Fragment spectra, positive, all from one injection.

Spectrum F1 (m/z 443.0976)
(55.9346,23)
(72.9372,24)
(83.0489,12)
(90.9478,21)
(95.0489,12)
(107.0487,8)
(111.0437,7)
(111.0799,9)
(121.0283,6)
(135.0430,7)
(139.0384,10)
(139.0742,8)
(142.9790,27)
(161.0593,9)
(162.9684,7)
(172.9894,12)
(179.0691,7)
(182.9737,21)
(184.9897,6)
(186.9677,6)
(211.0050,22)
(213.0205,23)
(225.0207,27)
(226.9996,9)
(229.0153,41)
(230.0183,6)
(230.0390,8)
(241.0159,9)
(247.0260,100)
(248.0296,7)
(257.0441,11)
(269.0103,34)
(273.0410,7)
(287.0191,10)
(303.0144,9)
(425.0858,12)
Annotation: Fragments with one fitting formula: 139.0384 C7H7O3+, 111.0799 C7H11O+, 111.0437 C6H7O2+, 107.0487 C7H7O+, 95.0489 C6H7O+, 83.0489 C5H7O+. Retention 44 s.

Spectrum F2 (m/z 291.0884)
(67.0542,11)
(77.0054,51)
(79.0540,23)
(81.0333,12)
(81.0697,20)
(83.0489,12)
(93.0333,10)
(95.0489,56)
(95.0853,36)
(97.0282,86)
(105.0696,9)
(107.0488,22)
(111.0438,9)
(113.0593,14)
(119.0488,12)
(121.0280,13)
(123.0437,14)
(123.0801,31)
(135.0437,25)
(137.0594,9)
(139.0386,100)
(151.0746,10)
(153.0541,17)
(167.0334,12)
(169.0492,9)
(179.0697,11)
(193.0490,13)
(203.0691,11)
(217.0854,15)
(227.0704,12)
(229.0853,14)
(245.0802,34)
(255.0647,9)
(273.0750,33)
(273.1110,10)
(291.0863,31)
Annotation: Likely formula C12H18O6S ([M+H]+, ion C12H19O6S+). Retention 45 s.
Peak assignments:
- 67.0542 C5H7+
- 77.0054 C2H5OS+
- 79.0540 C6H7+
- 81.0333 C5H5O+
- 81.0697 C6H9+
- 83.0489 C5H7O+
- 93.0333 C6H5O+
- 95.0489 C6H7O+
- 95.0853 C7H11+
- 97.0282 C5H5O2+
- 105.0696 C8H9+
- 107.0488 C7H7O+
- 111.0438 C6H7O2+
- 113.0593 C6H9O2+
- 119.0488 C8H7O+
- 121.0280 C7H5O2+
- 123.0437 C7H7O2+
- 123.0801 C8H11O+
- 135.0437 C8H7O2+
- 137.0594 C8H9O2+
- 139.0386 C7H7O3+
- 151.0746 C9H11O2+
- 153.0541 C8H9O3+
- 167.0334 C8H7O4+
- 169.0492 C8H9O4+
- 179.0697 C10H11O3+
- 193.0490 C10H9O4+
- 203.0691 C12H11O3+
- 291.0863 C12H19O6S+ precursor

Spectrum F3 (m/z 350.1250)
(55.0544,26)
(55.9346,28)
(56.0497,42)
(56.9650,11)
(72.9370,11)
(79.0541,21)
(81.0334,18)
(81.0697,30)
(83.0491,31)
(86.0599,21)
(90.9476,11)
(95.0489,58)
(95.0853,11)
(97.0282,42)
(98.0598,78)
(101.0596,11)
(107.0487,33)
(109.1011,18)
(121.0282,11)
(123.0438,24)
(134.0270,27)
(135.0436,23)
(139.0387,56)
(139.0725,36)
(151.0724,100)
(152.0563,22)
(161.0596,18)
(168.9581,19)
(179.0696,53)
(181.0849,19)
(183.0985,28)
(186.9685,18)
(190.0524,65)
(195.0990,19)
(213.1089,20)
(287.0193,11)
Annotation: Fragments with one fitting formula: 139.0387 C7H7O3+, 123.0438 C7H7O2+, 109.1011 C8H13+, 107.0487 C7H7O+, 101.0596 C5H9O2+, 98.0598 C5H8NO+, 97.0282 C5H5O2+, 95.0853 C7H11+, 95.0489 C6H7O+, 86.0599 C4H8NO+, 83.0491 C5H7O+, 81.0697 C6H9+, 81.0334 C5H5O+, 79.0541 C6H7+, 56.0497 C3H6N+, 55.0544 C4H7+. Retention 50 s.

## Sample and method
Organism or sample type: Alternaria
Acquired on: Q Exactive
Sample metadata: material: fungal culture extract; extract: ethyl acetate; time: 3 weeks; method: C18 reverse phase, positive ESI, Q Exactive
Data set: Chemical and Genetic Fungal Diversity
MassIVE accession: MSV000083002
